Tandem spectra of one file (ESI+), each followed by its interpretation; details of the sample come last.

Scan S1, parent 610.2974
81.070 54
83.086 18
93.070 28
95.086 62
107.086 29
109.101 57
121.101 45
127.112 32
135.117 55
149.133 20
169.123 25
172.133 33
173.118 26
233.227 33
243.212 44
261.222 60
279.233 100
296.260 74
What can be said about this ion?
Fragments with one fitting formula: 135.117 C10H15+, 109.101 C8H13+, 95.086 C7H11+. Candidate ion formulas, none certain: C29H44N3O11+, score 0.35. Observed at 677 s.

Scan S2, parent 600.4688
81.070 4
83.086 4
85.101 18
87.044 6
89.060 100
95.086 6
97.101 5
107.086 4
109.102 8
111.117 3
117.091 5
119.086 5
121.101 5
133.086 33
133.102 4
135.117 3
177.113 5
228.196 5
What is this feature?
Assigned ions: 133.086 C6H13O3+, 89.060 C4H9O2+, 85.101 C6H13+. [M+NH4]+ of C30H62O10; probably Polidocanol, CCCCCCCCCCCCOCCOCCOCCOCCOCCOCCOCCOCCOCCO or a near isomer. Likely class: Organooxygen compounds. Estimated probability 0.81. Observed at 685 s.
Ranked candidates for C30H62O10 [M+NH4]+: 0.81 Polidocanol, CCCCCCCCCCCCOCCOCCOCCOCCOCCOCCOCCOCCOCCO; 0.19 none of these

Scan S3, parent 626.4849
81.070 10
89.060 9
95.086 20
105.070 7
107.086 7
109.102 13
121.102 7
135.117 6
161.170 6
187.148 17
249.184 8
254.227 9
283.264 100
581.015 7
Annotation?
Fragments: 283.264 C18H35O2+, 187.148 C14H19+, 95.086 C7H11+. Ion formula probably C32H68NO10+. Estimated probability 0.53. Observed at 687 s.

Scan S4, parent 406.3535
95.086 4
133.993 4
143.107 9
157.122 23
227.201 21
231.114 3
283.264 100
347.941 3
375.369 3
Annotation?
Fragment formulas: 157.122 C9H17O2+, 143.107 C8H15O2+. Ion formula probably C22H48NO5+. Some main peaks are unassigned, so the spectrum may be mixed. Observed at 690 s.

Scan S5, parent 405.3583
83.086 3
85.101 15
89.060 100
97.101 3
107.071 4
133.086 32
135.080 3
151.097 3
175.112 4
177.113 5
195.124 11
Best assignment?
Assigned ions: 195.124 C8H19O5+, 107.071 C4H11O3+, 85.101 C6H13+. [M+H]+ of C23H48O5; a weak lead is 2-[2-[2-(2-pentadecoxyethoxy)ethoxy]ethoxy]ethanol, CCCCCCCCCCCCCCCOCCOCCOCCOCCO or something close to it. Likely class: Organooxygen compounds. Estimated probability 0.70. Observed at 697 s.
Ranked candidates for C23H48O5 [M+H]+: 0.70 2-[2-[2-(2-pentadecoxyethoxy)ethoxy]ethoxy]ethanol, CCCCCCCCCCCCCCCOCCOCCOCCOCCO; 0.30 none of these

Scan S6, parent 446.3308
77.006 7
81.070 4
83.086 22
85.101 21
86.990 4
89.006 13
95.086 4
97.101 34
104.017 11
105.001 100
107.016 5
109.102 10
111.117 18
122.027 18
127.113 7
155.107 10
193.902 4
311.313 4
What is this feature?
Fragments: 122.027 C3H8NO2S+, 111.117 C8H15+, 105.001 C3H5O2S+, 97.101 C7H13+, 85.101 C6H13+, 83.086 C6H11+. Ion C24H48NO4S+, likely [M+H]+ of C24H47NO4S; structure open. Likely class: Carboxylic acids and derivatives. Estimated probability 0.89. Observed at 703 s.
Ranked candidates for C24H47NO4S [M+H]+: 0.22 CCCCCCCCCCCCCCCCCCOC(=O)CCSCC(N)C(=O)O (in silico); 0.78 none of these

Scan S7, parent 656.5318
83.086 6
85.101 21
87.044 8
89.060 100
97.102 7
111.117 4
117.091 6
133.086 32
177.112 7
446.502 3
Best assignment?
Assigned ions: 117.091 C6H13O2+, 97.102 C7H13+, 87.044 C4H7O2+, 85.101 C6H13+. [M+NH4]+ of C34H70O10; a weak lead is CCCCCCCCCCCCCCCCOCCOCCOCCOCCOCCOCCOCCOCCOCCO or something close to it. Likely class: Organooxygen compounds. Estimated probability 0.66. Observed at 710 s.
Ranked candidates for C34H70O10 [M+NH4]+: 0.66 CCCCCCCCCCCCCCCCOCCOCCOCCOCCOCCOCCOCCOCCOCCO; 0.34 none of these

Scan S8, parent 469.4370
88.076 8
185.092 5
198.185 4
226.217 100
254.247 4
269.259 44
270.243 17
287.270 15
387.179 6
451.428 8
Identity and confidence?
Main product ions: 287.270 C16H35N2O2+, 270.243 C16H32NO2+, 269.259 C16H33N2O+, 226.217 C14H28NO+. [M+H]+ of C28H56N2O3; probably N-[2-[dodecanoyl(2-hydroxyethyl)amino]ethyl]dodecanamide, CCCCCCCCCCCC(=O)NCCN(CCO)C(=O)CCCCCCCCCCC or a near isomer. Likely class: Fatty Acyls. Estimated probability 0.70. Observed at 714 s.
Ranked candidates for C28H56N2O3 [M+H]+: 0.70 N-[2-[dodecanoyl(2-hydroxyethyl)amino]ethyl]dodecanamide, CCCCCCCCCCCC(=O)NCCN(CCO)C(=O)CCCCCCCCCCC; 0.30 none of these

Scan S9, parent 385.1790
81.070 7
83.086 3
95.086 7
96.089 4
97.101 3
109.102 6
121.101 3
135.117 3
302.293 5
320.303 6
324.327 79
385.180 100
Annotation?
Fragments with one fitting formula: 109.102 C8H13+, 95.086 C7H11+, 81.070 C6H9+. Observed at 718 s.

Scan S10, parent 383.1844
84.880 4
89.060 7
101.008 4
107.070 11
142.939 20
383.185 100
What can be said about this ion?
Fragments with one fitting formula: 107.070 C4H11O3+, 89.060 C4H9O2+. Commonly read as 89.060 (polyethylene glycol unit), though other structures fit. Observed at 739 s.

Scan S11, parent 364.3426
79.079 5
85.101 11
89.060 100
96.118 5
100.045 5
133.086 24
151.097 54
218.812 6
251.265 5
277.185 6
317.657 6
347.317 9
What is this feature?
Main product ions: 347.317 C20H43O4+, 151.097 C6H15O4+, 85.101 C6H13+. [M+NH4]+ of C20H42O4; a weak lead is 2-[2-(2-tetradecoxyethoxy)ethoxy]ethanol, CCCCCCCCCCCCCCOCCOCCOCCO or something close to it. Likely class: Organooxygen compounds. Estimated probability 0.60. Observed at 743 s.
Ranked candidates for C20H42O4 [M+NH4]+: 0.60 2-[2-(2-tetradecoxyethoxy)ethoxy]ethanol, CCCCCCCCCCCCCCOCCOCCOCCO; 0.40 none of these

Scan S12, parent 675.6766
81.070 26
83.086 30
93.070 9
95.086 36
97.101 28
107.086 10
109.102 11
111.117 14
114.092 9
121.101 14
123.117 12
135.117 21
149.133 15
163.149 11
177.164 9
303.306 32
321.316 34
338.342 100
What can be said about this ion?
Fragments: 338.342 C22H44NO+, 321.316 C22H41O+, 95.086 C7H11+. Ion formula probably C44H87N2O2+. Estimated probability 0.59. Observed at 749 s.

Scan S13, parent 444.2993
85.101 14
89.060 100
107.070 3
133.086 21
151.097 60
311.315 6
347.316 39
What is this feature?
Fragments: 347.316 C20H43O4+, 151.097 C6H15O4+, 89.060 C4H9O2+. [M+NH4]+ of C20H42O7S; a weak lead is 2-[2-(2-tetradecoxyethoxy)ethoxy]ethyl hydrogen sulfate, CCCCCCCCCCCCCCOCCOCCOCCOS(=O)(=O)O or something close to it. Likely class: Organic sulfuric acids and derivatives. Estimated probability 0.52. Observed at 751 s.
Ranked candidates for C20H42O7S [M+NH4]+: 0.42 2-[2-(2-tetradecoxyethoxy)ethoxy]ethyl hydrogen sulfate, CCCCCCCCCCCCCCOCCOCCOCCOS(=O)(=O)O; 0.58 none of these

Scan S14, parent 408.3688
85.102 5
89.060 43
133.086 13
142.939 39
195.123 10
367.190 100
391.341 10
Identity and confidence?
Peaks explained: 391.341 C22H47O5+, 195.123 C8H19O5+, 85.102 C6H13+. Ion C22H50NO5+, likely [M+NH4]+ of C22H46O5; structure open. Some main peaks are unassigned, so the spectrum may be mixed. Observed at 761 s.

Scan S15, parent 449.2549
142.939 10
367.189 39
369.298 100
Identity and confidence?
Mass differences fit SO3 to 369.298. [M+Na]+ of C20H42O7S; a weak lead is 2-[2-(2-tetradecoxyethoxy)ethoxy]ethyl hydrogen sulfate, CCCCCCCCCCCCCCOCCOCCOCCOS(=O)(=O)O or something close to it. Likely class: Organic sulfuric acids and derivatives. Another ion of the same compound would help confirm this. Estimated probability 0.66. Observed at 765 s.

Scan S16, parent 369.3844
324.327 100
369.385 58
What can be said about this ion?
Mass differences fit C2H7N to 324.327. Ion C23H49N2O+, likely [M+H]+ of C23H48N2O; structure open. Estimated probability 0.83. Observed at 784 s.
Ranked candidates for C23H48N2O [M+H]+: 0.41 Stearamidopropyl dimethylamine, CCCCCCCCCCCCCCCCCC(=O)NCCCN(C)C; 0.25 N-[3-(dimethylamino)propyl]-16-methylheptadecanamide, CC(C)CCCCCCCCCCCCCCC(=O)NCCCN(C)C; 0.03 N-[1-(dimethylamino)propan-2-yl]octadecanamide, CCCCCCCCCCCCCCCCCC(=O)NC(C)CN(C)C; 0.31 none of these

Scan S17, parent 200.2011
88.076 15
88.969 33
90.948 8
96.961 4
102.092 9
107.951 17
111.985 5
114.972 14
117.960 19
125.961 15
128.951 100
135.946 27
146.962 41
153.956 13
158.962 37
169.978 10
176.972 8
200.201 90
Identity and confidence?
Assigned ions: 102.092 C5H12NO+, 88.076 C4H10NO+. Ion formula probably C12H26NO+. Some main peaks are unassigned, so the spectrum may be mixed. Observed at 792 s.

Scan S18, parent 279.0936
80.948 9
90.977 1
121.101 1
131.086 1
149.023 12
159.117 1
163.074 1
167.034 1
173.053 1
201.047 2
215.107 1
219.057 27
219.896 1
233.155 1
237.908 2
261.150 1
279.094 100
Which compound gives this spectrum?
Composition C18H16OP+; not identified further. A better scan would help confirm this. Observed at 833 s.

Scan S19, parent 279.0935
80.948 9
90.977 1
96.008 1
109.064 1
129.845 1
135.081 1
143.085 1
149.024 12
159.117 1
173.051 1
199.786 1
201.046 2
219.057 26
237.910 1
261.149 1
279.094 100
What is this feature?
Ion formula probably C18H16OP+. Observed at 858 s.

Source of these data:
Source given for the study: environmental samples
MS platform: Q Exactive
Run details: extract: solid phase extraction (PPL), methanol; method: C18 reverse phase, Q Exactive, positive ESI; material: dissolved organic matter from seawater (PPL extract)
Project: Lab ETNP 2017 and 2018
Tags: DOM, marine metabolomes
